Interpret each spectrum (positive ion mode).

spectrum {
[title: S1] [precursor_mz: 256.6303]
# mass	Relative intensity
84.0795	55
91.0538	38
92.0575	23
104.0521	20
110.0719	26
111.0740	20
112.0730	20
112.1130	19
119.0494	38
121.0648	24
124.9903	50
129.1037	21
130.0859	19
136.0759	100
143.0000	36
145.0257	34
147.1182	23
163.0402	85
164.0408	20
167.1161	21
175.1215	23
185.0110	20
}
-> No annotation. Retention 3.8 min.

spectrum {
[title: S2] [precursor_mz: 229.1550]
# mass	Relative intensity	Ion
83.0599	7	C4H7N2+ loss of C7H14O3
84.0446	9	C4H6NO+ loss of C7H15NO2
84.0820	14	C5H10N+ loss of C6H11NO3
86.0985	11
93.0455	9	C5H5N2+ loss of C6H16O3
110.0714	100
111.0728	6
116.0705	25	C5H10NO2+ loss of C6H11NO
120.0566	6
120.0804	5
122.0739	8
129.1026	17
148.0857	10
152.1408	9
167.0915	5
176.0819	30
177.0846	8
197.1646	5
204.0770	9
221.1033	26
222.1103	8
224.1708	7
}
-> C11H21N2O3+; most likely C11H20N2O3 as [M+H]+. No structure assigned. A better scan would help confirm this. Retention 3.8 min.

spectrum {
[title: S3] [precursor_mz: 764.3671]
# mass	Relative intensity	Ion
126.0562	10	C6H8NO2+
129.1023	62
138.0553	17	C7H8NO2+
144.0661	11	C6H10NO3+
191.1189	13	C11H15N2O+
195.1119	44	C10H15N2O2+
196.1154	11
240.1319	16
258.1449	54
289.1881	39	C12H25N4O4+
329.1826	18
383.1891	17
401.2004	42
418.2285	24
472.2379	47
473.2393	11
561.2863	100
562.2894	46
657.3123	14	C28H45N6O12+ loss of C3H9NO3
746.3575	36	C31H52N7O14+ loss of H2O
747.3569	13
764.3661	69	precursor
}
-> Tentatively CC(=O)NC1C(O)OC(CO)C(O)C1OC(C)C(=O)NC(C)C(=O)NC(CCC(=O)NC(CCCCN)C(=O)NC(C)C(=O)NC(C)C(=O)O)C(=O)O or a related isomer (C31H53N7O15, [M+H]+). Class: Polypeptides. Retention 3.6 min.
Ranked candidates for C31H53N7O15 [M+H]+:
- 60% CC(=O)NC1C(O)OC(CO)C(O)C1OC(C)C(=O)NC(C)C(=O)NC(CCC(=O)NC(CCCCN)C(=O)NC(C)C(=O)NC(C)C(=O)O)C(=O)O
- 40% something else

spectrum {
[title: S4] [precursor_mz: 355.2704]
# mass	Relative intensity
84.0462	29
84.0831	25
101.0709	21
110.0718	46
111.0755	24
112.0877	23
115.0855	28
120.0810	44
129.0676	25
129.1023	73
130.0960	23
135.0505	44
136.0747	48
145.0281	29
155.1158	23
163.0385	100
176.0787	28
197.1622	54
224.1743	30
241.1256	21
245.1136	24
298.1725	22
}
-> Low-mass fragments fit 115.0855 C5H11N2O+, 101.0709 C4H9N2O+. Retention 3.8 min.

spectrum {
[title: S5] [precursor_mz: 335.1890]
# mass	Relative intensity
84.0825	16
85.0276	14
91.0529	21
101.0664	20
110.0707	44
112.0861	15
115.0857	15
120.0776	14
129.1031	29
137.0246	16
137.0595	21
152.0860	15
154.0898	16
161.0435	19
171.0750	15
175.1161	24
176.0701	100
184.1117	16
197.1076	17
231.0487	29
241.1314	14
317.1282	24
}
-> Low-mass fragments fit 115.0857 C5H11N2O+. Retention 3.7 min.

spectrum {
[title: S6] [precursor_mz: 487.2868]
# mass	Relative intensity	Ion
102.0528	27
112.0890	36
115.0884	27
129.1021	100
130.0500	22	C5H8NO3+
130.1059	24
136.0774	42
138.0903	31
147.0748	34
147.1155	33
175.1178	23	C6H15N4O2+
182.1281	23	C9H16N3O+
183.1157	27	C14H15+
186.1219	41
200.1396	81	C9H18N3O2+
223.1186	23
228.1312	43	C5H18N5O5+
281.1967	25
299.2036	21	C9H27N6O5+ loss of C12H12O2
313.1399	69	C14H21N2O6+ loss of C7H18N4O
317.2276	22	C13H29N6O3+ loss of C8H10O4
331.1210	21
}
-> C21H39N6O7+; most likely C21H38N6O7 as [M+H]+. No structure assigned. A better scan would help confirm this. Retention 3.9 min.

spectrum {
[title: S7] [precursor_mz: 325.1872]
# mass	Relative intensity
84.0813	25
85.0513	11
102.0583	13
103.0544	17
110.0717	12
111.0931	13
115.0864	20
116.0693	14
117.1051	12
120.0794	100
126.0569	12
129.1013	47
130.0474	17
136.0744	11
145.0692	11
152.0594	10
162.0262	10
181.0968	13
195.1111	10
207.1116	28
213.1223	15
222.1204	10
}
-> Candidate ion formulas, none certain: C15H25N4O4+ 0.10. Low-mass fragments fit 115.0864 C5H11N2O+, 111.0931 C6H11N2+, 103.0544 C8H7+, 84.0813 C5H10N+. Retention 3.7 min.

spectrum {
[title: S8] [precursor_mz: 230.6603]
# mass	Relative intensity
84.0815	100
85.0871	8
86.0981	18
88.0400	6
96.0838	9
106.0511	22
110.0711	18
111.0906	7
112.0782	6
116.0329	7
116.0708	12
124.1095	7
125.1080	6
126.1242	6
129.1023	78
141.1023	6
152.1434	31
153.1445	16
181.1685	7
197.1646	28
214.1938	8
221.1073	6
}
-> Unassigned. Retention 3.8 min.

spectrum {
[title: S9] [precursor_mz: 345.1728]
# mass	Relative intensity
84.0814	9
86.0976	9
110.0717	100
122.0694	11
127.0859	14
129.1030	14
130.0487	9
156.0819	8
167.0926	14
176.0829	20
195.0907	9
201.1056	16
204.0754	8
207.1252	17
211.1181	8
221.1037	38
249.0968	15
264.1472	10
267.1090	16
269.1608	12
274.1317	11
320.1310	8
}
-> Low-mass fragments fit 156.0819 C11H10N+, 86.0976 C5H12N+, 84.0814 C5H10N+. Retention 3.8 min.

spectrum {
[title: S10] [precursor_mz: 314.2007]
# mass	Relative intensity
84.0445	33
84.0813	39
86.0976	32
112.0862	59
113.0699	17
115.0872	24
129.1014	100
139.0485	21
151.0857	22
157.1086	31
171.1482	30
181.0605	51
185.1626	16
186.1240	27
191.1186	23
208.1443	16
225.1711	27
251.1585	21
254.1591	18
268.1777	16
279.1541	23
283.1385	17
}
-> Low-mass fragments fit 115.0872 C5H11N2O+, 86.0976 C5H12N+, 84.0813 C5H10N+, 84.0445 C4H6NO+. Retention 3.9 min.

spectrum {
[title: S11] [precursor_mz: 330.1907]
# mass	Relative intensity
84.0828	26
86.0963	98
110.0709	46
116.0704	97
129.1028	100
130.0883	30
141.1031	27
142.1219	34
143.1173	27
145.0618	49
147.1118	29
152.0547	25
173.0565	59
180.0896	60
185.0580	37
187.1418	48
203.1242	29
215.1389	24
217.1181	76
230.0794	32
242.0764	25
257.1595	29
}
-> Low-mass fragments fit 147.1118 C6H15N2O2+, 141.1031 C7H13N2O+, 116.0704 C5H10NO2+, 86.0963 C5H12N+. Retention 3.8 min.

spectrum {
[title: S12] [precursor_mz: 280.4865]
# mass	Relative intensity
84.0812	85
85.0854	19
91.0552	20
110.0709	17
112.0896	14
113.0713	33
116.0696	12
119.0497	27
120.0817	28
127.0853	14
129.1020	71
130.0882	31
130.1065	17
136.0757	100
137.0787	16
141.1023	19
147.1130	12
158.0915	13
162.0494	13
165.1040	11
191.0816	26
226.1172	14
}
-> No annotation. Retention 3.8 min.

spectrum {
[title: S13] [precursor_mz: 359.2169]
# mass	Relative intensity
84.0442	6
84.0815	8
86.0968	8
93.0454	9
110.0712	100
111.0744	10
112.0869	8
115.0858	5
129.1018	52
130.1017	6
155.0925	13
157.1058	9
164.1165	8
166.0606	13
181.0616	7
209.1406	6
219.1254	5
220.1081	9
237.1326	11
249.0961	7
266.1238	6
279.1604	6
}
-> Low-mass fragments fit 115.0858 C5H11N2O+, 86.0968 C5H12N+, 84.0815 C5H10N+, 84.0442 C4H6NO+. Retention 3.7 min.

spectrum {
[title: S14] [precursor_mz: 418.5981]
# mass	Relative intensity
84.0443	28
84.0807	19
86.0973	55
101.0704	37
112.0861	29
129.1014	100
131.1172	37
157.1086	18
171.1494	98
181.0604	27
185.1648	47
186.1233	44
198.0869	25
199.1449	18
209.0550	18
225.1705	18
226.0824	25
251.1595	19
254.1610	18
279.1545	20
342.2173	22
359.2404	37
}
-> Low-mass fragments fit 101.0704 C4H9N2O+, 86.0973 C5H12N+, 84.0807 C5H10N+, 84.0443 C4H6NO+. Retention 3.9 min.

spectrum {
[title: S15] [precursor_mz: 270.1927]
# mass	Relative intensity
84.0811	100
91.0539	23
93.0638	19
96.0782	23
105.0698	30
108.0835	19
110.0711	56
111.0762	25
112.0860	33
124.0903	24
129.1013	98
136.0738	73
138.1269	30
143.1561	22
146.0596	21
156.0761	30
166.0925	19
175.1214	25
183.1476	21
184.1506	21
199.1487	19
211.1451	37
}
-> Low-mass fragments fit 105.0698 C8H9+, 84.0811 C5H10N+. Retention 3.7 min.

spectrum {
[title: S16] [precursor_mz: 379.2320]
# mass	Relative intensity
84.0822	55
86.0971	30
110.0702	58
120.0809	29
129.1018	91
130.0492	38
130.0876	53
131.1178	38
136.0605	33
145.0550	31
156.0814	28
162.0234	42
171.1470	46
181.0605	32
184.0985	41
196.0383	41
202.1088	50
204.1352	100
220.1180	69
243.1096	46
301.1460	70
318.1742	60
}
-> Low-mass fragments fit 156.0814 C11H10N+, 130.0876 C6H12NO2+, 86.0971 C5H12N+. Retention 3.8 min.

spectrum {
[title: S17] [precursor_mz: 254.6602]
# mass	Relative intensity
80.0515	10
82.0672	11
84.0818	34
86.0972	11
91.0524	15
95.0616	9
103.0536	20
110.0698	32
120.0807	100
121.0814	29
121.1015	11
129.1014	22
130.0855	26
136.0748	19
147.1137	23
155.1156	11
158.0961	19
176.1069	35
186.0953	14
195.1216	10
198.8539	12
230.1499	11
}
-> No confident match or formula. Retention 3.9 min.

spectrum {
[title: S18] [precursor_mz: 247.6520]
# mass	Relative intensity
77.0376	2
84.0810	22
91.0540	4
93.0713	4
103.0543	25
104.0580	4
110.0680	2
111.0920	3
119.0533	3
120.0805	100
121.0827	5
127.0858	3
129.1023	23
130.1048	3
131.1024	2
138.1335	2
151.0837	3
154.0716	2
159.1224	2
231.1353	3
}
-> Unknown. Retention 3.7 min.

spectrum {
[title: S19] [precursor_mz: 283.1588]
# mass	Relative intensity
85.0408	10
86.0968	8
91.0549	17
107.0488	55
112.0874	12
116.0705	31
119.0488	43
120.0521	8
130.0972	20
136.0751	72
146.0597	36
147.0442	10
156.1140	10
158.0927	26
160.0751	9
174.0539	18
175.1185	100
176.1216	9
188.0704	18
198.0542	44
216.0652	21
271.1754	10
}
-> Low-mass fragments fit 116.0705 C5H10NO2+, 91.0549 C7H7+, 86.0968 C5H12N+, 85.0408 C3H5N2O+. Retention 3.9 min.

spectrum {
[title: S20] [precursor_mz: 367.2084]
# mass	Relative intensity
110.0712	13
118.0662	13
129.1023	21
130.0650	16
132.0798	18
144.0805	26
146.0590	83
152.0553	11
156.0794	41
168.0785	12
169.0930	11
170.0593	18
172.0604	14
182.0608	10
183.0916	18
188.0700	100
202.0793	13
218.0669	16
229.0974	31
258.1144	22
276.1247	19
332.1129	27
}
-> Low-mass fragments fit 130.0650 C9H8N+, 118.0662 C8H8N+. Retention 3.6 min.

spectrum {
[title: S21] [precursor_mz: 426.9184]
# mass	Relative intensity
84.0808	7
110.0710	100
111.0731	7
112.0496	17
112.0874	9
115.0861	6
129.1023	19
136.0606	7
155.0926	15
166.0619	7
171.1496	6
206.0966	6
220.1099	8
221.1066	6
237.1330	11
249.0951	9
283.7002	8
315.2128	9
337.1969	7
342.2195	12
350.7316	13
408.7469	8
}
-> Low-mass fragments fit 115.0861 C5H11N2O+, 112.0496 C4H6N3O+, 84.0808 C5H10N+. Retention 3.6 min.

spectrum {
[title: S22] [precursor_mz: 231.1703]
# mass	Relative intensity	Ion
83.0606	11	C4H7N2+ loss of C7H16O3
84.0815	37	C5H10N+ loss of C6H13NO3
86.0970	19	C5H12N+ loss of C6H11NO3
91.0538	13	C7H7+ loss of C4H16N2O3
93.0471	20
103.0576	14
104.0593	21
108.0431	12	C6H6NO+ loss of C5H17NO2
110.0718	100
111.0758	16
116.0696	48	C5H10NO2+ loss of C6H13NO
128.0708	16	C6H10NO2+ loss of C5H13NO
128.9666	12
130.0876	24	C6H12NO2+ loss of C5H11NO
132.1015	15	C6H14NO2+ loss of C5H9NO
136.0610	13
138.1303	14
147.1114	25
166.0588	15
176.0833	38
177.0810	14
221.1013	24
}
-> C11H23N2O3+; most likely C11H22N2O3 as [M+H]+. No structure assigned. A better scan would help confirm this. Retention 3.8 min.

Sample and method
Organism: Solanum tuberosum
Instrument: maXis Impact
Treatment: Baked
Method: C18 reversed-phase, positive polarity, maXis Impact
Material: potato tuber
Strain: Russet Burbank
Flesh color: White
Project: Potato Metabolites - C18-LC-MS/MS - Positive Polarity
